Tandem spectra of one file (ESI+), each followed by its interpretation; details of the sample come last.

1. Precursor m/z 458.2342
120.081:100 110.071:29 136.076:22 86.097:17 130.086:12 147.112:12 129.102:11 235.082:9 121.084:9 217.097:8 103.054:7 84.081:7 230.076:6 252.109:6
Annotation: By mass alone: 103.054 C8H7+, 84.081 C5H10N+. RT 217 s.

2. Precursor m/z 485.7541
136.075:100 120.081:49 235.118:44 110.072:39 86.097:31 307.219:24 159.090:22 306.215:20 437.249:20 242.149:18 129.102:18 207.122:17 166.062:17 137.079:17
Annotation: By mass alone: 86.097 C5H12N+. RT 217 s.

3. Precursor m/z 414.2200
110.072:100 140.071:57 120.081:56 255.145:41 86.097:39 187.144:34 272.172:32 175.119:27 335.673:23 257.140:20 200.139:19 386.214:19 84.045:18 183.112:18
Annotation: By mass alone: 140.071 C7H10NO2+. RT 218 s.

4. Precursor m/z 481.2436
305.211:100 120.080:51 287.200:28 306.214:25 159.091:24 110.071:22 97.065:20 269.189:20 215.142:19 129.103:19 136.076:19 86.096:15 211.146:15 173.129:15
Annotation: Losses from the precursor: C6H8O6 to 305.211. By mass alone: 173.129 C8H17N2O2+, 159.091 C10H11N2+, 110.071 C5H8N3+, 97.065 C6H9O+, 86.096 C5H12N+. RT 218 s.

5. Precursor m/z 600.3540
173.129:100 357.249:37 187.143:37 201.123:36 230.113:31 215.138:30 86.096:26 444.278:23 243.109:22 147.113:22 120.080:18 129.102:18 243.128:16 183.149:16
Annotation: By mass alone: 173.129 C8H17N2O2+, 86.096 C5H12N+. RT 218 s.

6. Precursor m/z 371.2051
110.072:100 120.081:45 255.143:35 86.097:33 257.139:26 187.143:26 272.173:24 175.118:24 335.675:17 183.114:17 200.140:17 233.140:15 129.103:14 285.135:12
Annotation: No annotation. RT 220 s.

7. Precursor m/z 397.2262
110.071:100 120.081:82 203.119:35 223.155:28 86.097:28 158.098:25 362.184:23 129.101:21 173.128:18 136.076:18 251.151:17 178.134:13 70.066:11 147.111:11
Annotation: By mass alone: 86.097 C5H12N+. RT 220 s.

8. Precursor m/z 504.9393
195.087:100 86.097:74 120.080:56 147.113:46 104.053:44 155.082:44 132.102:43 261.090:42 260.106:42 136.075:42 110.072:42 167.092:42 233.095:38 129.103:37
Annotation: By mass alone: 155.082 C7H11N2O2+, 132.102 C6H14NO2+, 86.097 C5H12N+. RT 221 s.

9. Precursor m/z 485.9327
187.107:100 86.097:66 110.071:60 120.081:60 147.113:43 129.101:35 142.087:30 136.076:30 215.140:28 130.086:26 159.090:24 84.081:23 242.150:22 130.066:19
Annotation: By mass alone: 130.086 C6H12NO2+, 130.066 C9H8N+, 110.071 C5H8N3+, 84.081 C5H10N+. RT 222 s.

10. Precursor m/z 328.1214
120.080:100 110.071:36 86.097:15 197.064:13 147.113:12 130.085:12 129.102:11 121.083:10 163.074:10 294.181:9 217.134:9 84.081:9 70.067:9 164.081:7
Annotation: C15H22NO5S+; most likely C15H21NO5S as [M+H]+. No structure assigned. Likely class: Carboxylic acids and derivatives. A better scan would help confirm this. Estimated probability 0.92. RT 222 s.
Annotated peaks: 84.081 C5H10N+; 86.097 C5H12N+; 197.064 C10H13O2S+

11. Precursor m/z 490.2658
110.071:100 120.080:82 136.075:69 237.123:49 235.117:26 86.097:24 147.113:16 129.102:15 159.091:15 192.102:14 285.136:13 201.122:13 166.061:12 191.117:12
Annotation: C24H36N5O6+; most likely C24H35N5O6 as [M+H]+. No structure assigned. A better scan would help confirm this. Estimated probability 0.77. RT 222 s.
Annotated peaks: 86.097 C5H12N+; 110.071 C5H8N3+; 159.091 C10H11N2+; 166.061 C7H8N3O2+; 191.117 C11H15N2O+; 192.102 C11H14NO2+; 235.117 C10H19O6+; 237.123 C12H17N2O3+

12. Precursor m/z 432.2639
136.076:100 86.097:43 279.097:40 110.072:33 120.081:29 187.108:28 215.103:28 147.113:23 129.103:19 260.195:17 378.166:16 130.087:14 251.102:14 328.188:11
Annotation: Unknown. RT 223 s.

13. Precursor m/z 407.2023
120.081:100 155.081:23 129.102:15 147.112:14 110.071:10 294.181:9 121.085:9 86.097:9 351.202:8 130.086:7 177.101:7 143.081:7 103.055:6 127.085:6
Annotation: By mass alone: 143.081 C6H11N2O2+, 130.086 C6H12NO2+, 110.071 C5H8N3+, 86.097 C5H12N+. RT 223 s.

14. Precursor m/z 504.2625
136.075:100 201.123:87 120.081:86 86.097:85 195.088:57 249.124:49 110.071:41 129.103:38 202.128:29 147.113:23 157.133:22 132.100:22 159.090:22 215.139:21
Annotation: By mass alone: 86.097 C5H12N+. RT 224 s.

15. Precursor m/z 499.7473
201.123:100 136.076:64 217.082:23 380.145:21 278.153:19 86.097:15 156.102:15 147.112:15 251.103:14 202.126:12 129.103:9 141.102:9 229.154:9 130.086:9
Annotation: By mass alone: 156.102 C8H14NO2+, 141.102 C7H13N2O+, 130.086 C6H12NO2+. RT 224 s.

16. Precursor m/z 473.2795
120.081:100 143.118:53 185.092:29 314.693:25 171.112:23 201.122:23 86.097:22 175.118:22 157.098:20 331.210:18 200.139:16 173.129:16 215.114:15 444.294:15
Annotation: By mass alone: 143.118 C7H15N2O+. Candidate ion formulas, none certain: C22H41N4O5S+ (score 0.08, explains 82%). RT 225 s.

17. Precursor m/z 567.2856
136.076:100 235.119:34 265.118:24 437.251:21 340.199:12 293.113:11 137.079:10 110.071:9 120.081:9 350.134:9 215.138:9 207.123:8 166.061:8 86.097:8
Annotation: By mass alone: 110.071 C5H8N3+. RT 225 s.

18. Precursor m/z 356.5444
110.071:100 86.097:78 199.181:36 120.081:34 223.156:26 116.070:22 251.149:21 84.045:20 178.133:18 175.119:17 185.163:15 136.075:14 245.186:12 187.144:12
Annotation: By mass alone: 116.070 C5H10NO2+. RT 225 s.

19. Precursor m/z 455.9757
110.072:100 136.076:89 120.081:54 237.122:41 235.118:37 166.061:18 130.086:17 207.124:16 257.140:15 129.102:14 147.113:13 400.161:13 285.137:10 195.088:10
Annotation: By mass alone: 130.086 C6H12NO2+. RT 226 s.

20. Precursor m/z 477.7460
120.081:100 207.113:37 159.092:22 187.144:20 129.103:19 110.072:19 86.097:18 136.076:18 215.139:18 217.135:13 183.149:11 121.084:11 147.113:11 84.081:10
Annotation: By mass alone: 159.092 C10H11N2+, 86.097 C5H12N+, 84.081 C5H10N+. RT 227 s.

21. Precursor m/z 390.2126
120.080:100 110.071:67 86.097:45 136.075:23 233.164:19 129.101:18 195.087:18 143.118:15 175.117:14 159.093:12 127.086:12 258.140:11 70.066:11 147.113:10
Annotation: By mass alone: 143.118 C7H15N2O+, 110.071 C5H8N3+, 70.066 C4H8N+. RT 227 s.

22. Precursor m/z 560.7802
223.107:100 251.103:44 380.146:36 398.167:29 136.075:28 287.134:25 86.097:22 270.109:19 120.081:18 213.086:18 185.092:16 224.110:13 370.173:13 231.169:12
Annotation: By mass alone: 86.097 C5H12N+. RT 228 s.

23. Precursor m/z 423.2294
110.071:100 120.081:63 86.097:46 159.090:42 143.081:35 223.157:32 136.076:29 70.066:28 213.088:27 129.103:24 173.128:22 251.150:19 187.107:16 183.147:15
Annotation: By mass alone: 143.081 C6H11N2O2+, 110.071 C5H8N3+, 86.097 C5H12N+. RT 228 s.

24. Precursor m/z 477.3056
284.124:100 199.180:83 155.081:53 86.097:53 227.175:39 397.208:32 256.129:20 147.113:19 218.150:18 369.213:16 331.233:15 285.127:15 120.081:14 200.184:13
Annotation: C25H41N4O5+; most likely C25H40N4O5 as [M+H]+. No structure assigned. A better scan would help confirm this. Estimated probability 0.70. RT 229 s.
Annotated peaks: 86.097 C5H12N+; 155.081 C7H11N2O2+; 199.180 C11H23N2O+; 218.150 C9H20N3O3+; 227.175 C12H23N2O2+; 256.129 C11H18N3O4+; 284.124 C12H18N3O5+; 331.233 C15H31N4O4+; 369.213 C17H29N4O5+

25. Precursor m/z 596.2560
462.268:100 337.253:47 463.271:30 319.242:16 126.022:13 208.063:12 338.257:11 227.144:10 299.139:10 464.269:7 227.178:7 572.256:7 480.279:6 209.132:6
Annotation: Tentatively 3-Sulfocholyltaurine, CC(CCC(=O)NCCS(=O)(=O)O)C1CCC2C3C(O)CC4CC(OS(=O)(=O)O)CCC4(C)C3CC(O)C12C or a related isomer (C26H45NO10S2, [M+H]+). Estimated probability 0.52. RT 230 s.
Chance of each structure for C26H45NO10S2 [M+H]+: 3-Sulfocholyltaurine, CC(CCC(=O)NCCS(=O)(=O)O)C1CCC2C3C(O)CC4CC(OS(=O)(=O)O)CCC4(C)C3CC(O)C12C 0.40; CC(CCC(=O)NCCS(=O)(=O)O)C1CCC2C3C(OS(=O)(=O)O)CC4CC(O)CCC4(C)C3CC(O)C12C 0.13; CC(CCC(=O)NCCS(=O)(=O)O)C1CCC2C3C(OS(=O)(=O)O)C(O)C4CC(O)CCC4(C)C3CCC12C 0.06; other 0.41
Annotated peaks: 126.022 C2H8NO3S+; 208.063 C7H14NO4S+; 209.132 C16H17+; 227.144 C16H19O+; 319.242 C24H31+; 337.253 C24H33O+; 462.268 C22H40NO9+

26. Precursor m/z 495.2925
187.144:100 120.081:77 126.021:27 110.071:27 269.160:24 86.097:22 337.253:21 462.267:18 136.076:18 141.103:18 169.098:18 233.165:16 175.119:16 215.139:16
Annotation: By mass alone: 141.103 C7H13N2O+, 110.071 C5H8N3+, 86.097 C5H12N+. RT 230 s.

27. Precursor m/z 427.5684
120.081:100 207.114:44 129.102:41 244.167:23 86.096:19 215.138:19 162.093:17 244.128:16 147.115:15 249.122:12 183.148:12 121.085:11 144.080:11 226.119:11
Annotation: By mass alone: 144.080 C10H10N+, 86.096 C5H12N+. RT 231 s.

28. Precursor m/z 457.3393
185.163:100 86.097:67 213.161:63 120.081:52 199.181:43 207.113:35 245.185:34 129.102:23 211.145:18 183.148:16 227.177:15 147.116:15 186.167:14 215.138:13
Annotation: C23H45N4O5+; most likely C23H44N4O5 as [M+H]+. No structure assigned. Estimated probability 0.94. RT 236 s.
Annotated peaks: 86.097 C5H12N+; 183.148 C10H19N2O+; 199.181 C11H23N2O+; 207.113 C11H15N2O2+; 211.145 C11H19N2O2+; 213.161 C11H21N2O2+; 215.138 C10H19N2O3+; 245.185 C12H25N2O3+

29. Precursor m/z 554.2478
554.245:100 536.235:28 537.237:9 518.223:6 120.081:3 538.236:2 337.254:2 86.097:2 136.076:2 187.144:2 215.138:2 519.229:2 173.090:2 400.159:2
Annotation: Losses from the precursor: H2O to 536.235. RT 238 s.

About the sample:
Species: Mus musculus
MS platform: impact
Run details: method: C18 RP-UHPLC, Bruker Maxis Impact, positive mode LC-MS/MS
